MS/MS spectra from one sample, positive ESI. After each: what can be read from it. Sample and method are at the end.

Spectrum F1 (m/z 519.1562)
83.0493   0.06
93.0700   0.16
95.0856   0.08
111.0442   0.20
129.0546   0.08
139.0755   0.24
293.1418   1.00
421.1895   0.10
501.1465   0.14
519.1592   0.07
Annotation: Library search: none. Tentative formulas, best first: C26H28N2NaO6S+ 0.67. The first would be C26H28N2O6S as [M+Na]+. Under C26H28N2NaO6S+: assigned ions: 501.1465 C26H26N2NaO5S+, 421.1895 C26H26N2NaO2+, 139.0755 C8H11O2+, 129.0546 C6H9O3+, 111.0442 C6H7O2+, 95.0856 C7H11+, 93.0700 C7H9+, 83.0493 C5H7O+. Neutral losses: H2O to 501.1465. Observed at 0.8 min.

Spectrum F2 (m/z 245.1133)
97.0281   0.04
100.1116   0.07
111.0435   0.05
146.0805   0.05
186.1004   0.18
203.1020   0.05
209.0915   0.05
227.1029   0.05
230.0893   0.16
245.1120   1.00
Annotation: [M+H]+ of C10H16N2O5, probably Palythine, COC1=C(N)CC(O)(CO)CC1=NCC(=O)O. Observed at 0.8 min.
Peak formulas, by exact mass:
- m/z 97.0281 C5H5O2+
- m/z 100.1116 C6H14N+
- m/z 111.0435 C6H7O2+
- m/z 146.0805 C6H12NO3+ loss of C4H5NO2
- m/z 203.1020 C8H15N2O4+ loss of C2H2O
- m/z 209.0915 C10H13N2O3+ loss of 2 H2O
- m/z 227.1029 C10H15N2O4+ loss of H2O
- m/z 230.0893 C9H14N2O5+•
- m/z 245.1120 C10H17N2O5+ (precursor)
Chance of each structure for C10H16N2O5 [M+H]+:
- Palythine, COC1=C(N)CC(O)(CO)CC1=NCC(=O)O (0.71)
- 5,6-dihydrothymidine, CC1CN(C2CC(O)C(CO)O2)C(=O)N=C1O (0.04)
- other (0.25)

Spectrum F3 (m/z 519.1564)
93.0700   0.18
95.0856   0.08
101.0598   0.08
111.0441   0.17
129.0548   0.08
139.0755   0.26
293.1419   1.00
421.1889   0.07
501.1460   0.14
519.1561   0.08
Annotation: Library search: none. Tentative formulas, best first: C26H28N2NaO6S+ 0.66; C31H23N2O6+ 0.28. The first would be C26H28N2O6S as [M+Na]+. Under C26H28N2NaO6S+: assigned ions: 501.1460 C26H26N2NaO5S+, 421.1889 C26H26N2NaO2+, 139.0755 C8H11O2+, 129.0548 C6H9O3+, 111.0441 C6H7O2+, 101.0598 C5H9O2+, 95.0856 C7H11+, 93.0700 C7H9+. Neutral losses: H2O to 501.1460. Observed at 0.9 min.

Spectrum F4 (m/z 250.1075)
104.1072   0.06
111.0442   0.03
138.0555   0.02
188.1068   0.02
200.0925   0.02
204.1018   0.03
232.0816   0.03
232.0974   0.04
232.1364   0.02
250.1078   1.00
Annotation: Best ion formula, uncertain: C13H16NO4+. Observed at 0.9 min.
Peak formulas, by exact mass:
- m/z 111.0442 C6H7O2+
- m/z 138.0555 C7H8NO2+
- m/z 188.1068 C12H14NO+ loss of CH2O3
- m/z 200.0925 C9H14NO4+ loss of C4H2
- m/z 204.1018 C12H14NO2+ loss of CH2O2
- m/z 232.0974 C13H14NO3+ loss of H2O
- m/z 250.1078 C13H16NO4+ (precursor)
Chance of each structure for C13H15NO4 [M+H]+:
- O=C1C=C2C=CC3CC2(O1)C1CC(O)CCN1O3 (0.14)
- other (0.86)

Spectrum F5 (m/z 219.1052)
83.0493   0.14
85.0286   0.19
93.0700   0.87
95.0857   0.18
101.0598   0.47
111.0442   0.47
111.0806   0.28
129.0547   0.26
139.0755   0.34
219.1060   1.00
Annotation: Best ion formula, uncertain: C10H19O3S+. This spectrum alone may not be enough to confirm it. Observed at 1.0 min.
Peak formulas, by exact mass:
- m/z 83.0493 C5H7O+
- m/z 85.0286 C4H5O2+
- m/z 93.0700 C7H9+
- m/z 95.0857 C7H11+
- m/z 101.0598 C5H9O2+
- m/z 111.0442 C6H7O2+
- m/z 111.0806 C7H11O+
- m/z 129.0547 C6H9O3+ loss of C4H10S
- m/z 139.0755 C8H11O2+ loss of C2H8OS
- m/z 219.1060 C10H19O3S+ (precursor)

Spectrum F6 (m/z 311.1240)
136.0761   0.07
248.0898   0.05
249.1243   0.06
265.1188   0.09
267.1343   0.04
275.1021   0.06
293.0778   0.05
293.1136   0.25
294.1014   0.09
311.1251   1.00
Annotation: Tentatively NC(=O)CCC(NC(Cc1ccc(O)cc1)C(=O)O)C(=O)O or a related isomer (C14H18N2O6, [M+H]+). Class: Carboxylic acids and derivatives. Observed at 1.0 min.
Peak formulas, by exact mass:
- m/z 136.0761 C8H10NO+
- m/z 249.1243 C13H17N2O3+ loss of CH2O3
- m/z 265.1188 C13H17N2O4+ loss of CH2O2
- m/z 267.1343 C13H19N2O4+ loss of CO2
- m/z 275.1021 C14H15N2O4+ loss of 2 H2O
- m/z 293.1136 C14H17N2O5+ loss of H2O
- m/z 311.1251 C14H19N2O6+ (precursor)
Chance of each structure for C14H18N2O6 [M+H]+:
- NC(=O)CCC(NC(Cc1ccc(O)cc1)C(=O)O)C(=O)O (0.16)
- other (0.84)

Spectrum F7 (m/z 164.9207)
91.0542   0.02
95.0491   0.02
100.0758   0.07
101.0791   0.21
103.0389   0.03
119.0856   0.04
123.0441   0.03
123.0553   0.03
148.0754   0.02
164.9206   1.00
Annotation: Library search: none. Formula: undetermined. Observed at 0.8 min.

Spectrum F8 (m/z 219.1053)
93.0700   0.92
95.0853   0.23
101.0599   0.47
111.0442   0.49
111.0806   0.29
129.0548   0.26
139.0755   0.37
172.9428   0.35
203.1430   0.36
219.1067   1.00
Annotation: Best ion formula, uncertain: C10H19O3S+. This spectrum alone may not be enough to confirm it. Observed at 0.8 min.
Peak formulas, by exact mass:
- m/z 93.0700 C7H9+
- m/z 95.0853 C7H11+
- m/z 101.0599 C5H9O2+
- m/z 111.0442 C6H7O2+
- m/z 111.0806 C7H11O+
- m/z 129.0548 C6H9O3+ loss of C4H10S
- m/z 139.0755 C8H11O2+ loss of C2H8OS
- m/z 219.1067 C10H19O3S+ (precursor)

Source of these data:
Source given for the study: Ocean Environmental Samples
Mass spectrometer: Q Exactive
Study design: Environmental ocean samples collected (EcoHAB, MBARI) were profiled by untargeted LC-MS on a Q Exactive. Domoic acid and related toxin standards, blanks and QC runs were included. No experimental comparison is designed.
Run details: method: Q Exactive
Title: 220420 EcoHABMBARI0421 EnvMetabOrbi
